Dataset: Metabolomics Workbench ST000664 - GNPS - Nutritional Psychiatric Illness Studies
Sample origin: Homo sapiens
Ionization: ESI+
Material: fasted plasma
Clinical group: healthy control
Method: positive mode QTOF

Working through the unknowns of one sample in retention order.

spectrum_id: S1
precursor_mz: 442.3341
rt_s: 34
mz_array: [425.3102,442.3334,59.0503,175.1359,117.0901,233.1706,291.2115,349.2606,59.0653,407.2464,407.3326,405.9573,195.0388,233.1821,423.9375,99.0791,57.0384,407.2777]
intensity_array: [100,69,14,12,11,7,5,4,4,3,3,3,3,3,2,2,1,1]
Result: Neutral losses: NH3 to 425.3102. Fragments with one fitting formula: 59.0503 C3H7O+. Formula: undetermined. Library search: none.

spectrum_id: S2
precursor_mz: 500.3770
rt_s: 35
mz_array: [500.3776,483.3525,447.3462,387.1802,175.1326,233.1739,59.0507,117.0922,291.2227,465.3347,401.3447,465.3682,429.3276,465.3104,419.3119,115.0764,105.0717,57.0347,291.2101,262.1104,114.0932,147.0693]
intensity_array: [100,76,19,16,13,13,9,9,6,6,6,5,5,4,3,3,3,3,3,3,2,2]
annotation: ["precursor","C24H51O9+ loss of NH3",null,null,"C9H19O3+","C12H25O4+",null,"C6H13O2+",null,null,null,null,null,null,null,null,null,null,null,null,null,null]
Result: [M+NH4]+ of C24H50O9; a weak lead is PPG (8), CC(O)COC(C)COC(C)COC(C)COC(C)COC(C)COC(C)COC(C)CO or something close to it. Likely class: Organooxygen compounds. This scan alone may not settle the call. Confidence 0.60.
Chance of each structure for C24H50O9 [M+NH4]+: PPG (8), CC(O)COC(C)COC(C)COC(C)COC(C)COC(C)COC(C)COC(C)CO 0.23; not listed 0.77

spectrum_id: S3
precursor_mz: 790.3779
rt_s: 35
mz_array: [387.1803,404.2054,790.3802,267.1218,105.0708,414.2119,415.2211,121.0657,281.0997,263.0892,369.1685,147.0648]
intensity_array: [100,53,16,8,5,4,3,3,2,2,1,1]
annotation: ["C22H27O6+","C22H30NO6+","precursor","C14H19O5+","C8H9+","C20H32NO8+",null,null,null,null,null,null]
Result: Best ion formula, uncertain: C44H56NO12+. This ion alone may not settle the call. Confidence 0.71.

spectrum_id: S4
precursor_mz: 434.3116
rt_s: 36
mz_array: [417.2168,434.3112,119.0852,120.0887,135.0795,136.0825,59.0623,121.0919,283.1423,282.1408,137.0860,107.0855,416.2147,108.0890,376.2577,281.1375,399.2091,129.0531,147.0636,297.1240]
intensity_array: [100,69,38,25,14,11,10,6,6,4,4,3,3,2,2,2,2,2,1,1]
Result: Best ion formula, uncertain: C23H40N5O3+. This ion alone may not settle the call.

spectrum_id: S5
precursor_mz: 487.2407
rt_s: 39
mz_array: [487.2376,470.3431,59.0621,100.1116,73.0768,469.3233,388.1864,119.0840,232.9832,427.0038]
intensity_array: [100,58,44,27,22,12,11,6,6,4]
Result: Fragments with one fitting formula: 100.1116 C6H14N+, 73.0768 C3H9N2+. Formula: undetermined. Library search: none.

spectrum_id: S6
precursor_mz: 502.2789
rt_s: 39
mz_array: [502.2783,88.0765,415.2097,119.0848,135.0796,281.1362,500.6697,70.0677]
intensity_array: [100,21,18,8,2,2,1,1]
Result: Fragments with one fitting formula: 88.0765 C4H10NO+. Ranked ion formulas (unconfirmed): C28H40NO7+, score 0.47. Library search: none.

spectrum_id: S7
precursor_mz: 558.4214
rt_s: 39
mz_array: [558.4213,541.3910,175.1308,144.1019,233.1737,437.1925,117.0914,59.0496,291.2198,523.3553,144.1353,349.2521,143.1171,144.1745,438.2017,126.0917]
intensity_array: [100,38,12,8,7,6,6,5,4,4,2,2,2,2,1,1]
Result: The ion is C27H60NO10+. This scan alone may not settle the call.

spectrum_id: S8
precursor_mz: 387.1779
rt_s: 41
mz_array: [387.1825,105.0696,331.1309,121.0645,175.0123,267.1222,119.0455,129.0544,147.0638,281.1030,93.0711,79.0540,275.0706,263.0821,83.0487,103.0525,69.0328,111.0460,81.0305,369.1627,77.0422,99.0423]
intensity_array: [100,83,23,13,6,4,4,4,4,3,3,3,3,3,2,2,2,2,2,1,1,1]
annotation: ["precursor","C8H9+",null,"C8H9O+",null,"C14H19O5+",null,"C6H9O3+",null,null,null,null,null,null,null,null,null,null,null,null,null,null]
Result: Tentatively Cc1ccc(C2OC3COC(c4ccc(C)cc4)OC3C(C(O)CO)O2)cc1 (C22H26O6, [M+H]+). Confidence 0.51.
Chance of each structure for C22H26O6 [M+H]+: Cc1ccc(C2OC3COC(c4ccc(C)cc4)OC3C(C(O)CO)O2)cc1 0.51; Cc1ccc(C2OCC(C(O)C(O)C3COC(c4ccc(C)cc4)O3)O2)cc1 0.05; not listed 0.44
